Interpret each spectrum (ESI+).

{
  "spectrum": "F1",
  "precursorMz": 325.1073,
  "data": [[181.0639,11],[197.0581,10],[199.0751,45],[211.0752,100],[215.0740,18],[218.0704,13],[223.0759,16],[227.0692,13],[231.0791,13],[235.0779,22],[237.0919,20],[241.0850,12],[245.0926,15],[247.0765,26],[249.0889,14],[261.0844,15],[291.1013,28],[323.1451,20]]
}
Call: C19H17O5+; most likely C19H16O5 as [M+H]+. No structure assigned. Confidence 0.72. Elutes at 2.7 min.
Annotated peaks: 249.0889 C17H13O2+ (loss of C2H4O3) | 247.0765 C17H11O2+ (loss of C2H6O3) | 241.0850 C15H13O3+ (loss of C4H4O2) | 237.0919 C16H13O2+ (loss of C3H4O3) | 231.0791 C17H11O+ (loss of C2H6O4) | 227.0692 C14H11O3+ (loss of C5H6O2) | 223.0759 C15H11O2+ (loss of C4H6O3) | 211.0752 C14H11O2+ (loss of C5H6O3) | 199.0751 C13H11O2+ (loss of C6H6O3) | 197.0581 C13H9O2+ (loss of C6H8O3) | 181.0639 C13H9O+ (loss of C6H8O4)

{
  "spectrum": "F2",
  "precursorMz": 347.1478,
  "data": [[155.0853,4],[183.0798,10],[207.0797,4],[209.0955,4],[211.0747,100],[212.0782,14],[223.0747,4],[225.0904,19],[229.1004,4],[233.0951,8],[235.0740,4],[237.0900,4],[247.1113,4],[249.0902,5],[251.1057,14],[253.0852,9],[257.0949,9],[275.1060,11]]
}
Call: Tentatively Oc1ccc2cc1-c1cc(ccc1O)CC(O)C(O)CC(O)C(O)C2 or a related isomer (C19H22O6, [M+H]+). Confidence 0.50. Elutes at 2.8 min.
Ranked candidates for C19H22O6 [M+H]+: Oc1ccc2cc1-c1cc(ccc1O)CC(O)C(O)CC(O)C(O)C2 (0.35) | Oc1ccc2cc1-c1cc(ccc1O)CC(O)C(O)C(O)CC(O)C2 (0.11) | not listed (0.54)
Annotated peaks: 275.1060 C19H15O2+ (loss of H8O4) | 257.0949 C19H13O+ (loss of H10O5) | 253.0852 C16H13O3+ (loss of C3H10O3) | 251.1057 C17H15O2+ (loss of C2H8O4) | 249.0902 C17H13O2+ (loss of C2H10O4) | 235.0740 C16H11O2+ (loss of C3H12O4) | 233.0951 C17H13O+ (loss of C2H10O5) | 229.1004 C18H13+ (loss of CH10O6) | 225.0904 C15H13O2+ (loss of C4H10O4) | 211.0747 C14H11O2+ (loss of C5H12O4) | 183.0798 C13H11O+ (loss of C6H12O5) | 155.0853 C12H11+ (loss of C7H12O6)

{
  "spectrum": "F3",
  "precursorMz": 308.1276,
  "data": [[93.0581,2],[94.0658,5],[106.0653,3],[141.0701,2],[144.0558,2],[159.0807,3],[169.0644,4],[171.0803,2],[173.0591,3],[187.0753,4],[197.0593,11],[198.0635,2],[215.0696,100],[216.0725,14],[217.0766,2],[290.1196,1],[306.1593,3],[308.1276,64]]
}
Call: By mass alone: 94.0658 C6H8N+. Candidate ion formulas, none certain: C11H22N3O5S+, score 0.25. Elutes at 2.2 min.

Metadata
Source: Homo sapiens
Acquired on: maXis
Preparation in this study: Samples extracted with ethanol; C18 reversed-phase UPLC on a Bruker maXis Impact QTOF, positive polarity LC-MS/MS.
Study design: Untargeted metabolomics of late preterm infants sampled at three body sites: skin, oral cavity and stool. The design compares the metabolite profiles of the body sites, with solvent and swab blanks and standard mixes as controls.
Method: C18 RP-UPLC maXis Impact positive mode
Material: oral cavity swab
Clinical group: healthy late preterm infant
Keywords: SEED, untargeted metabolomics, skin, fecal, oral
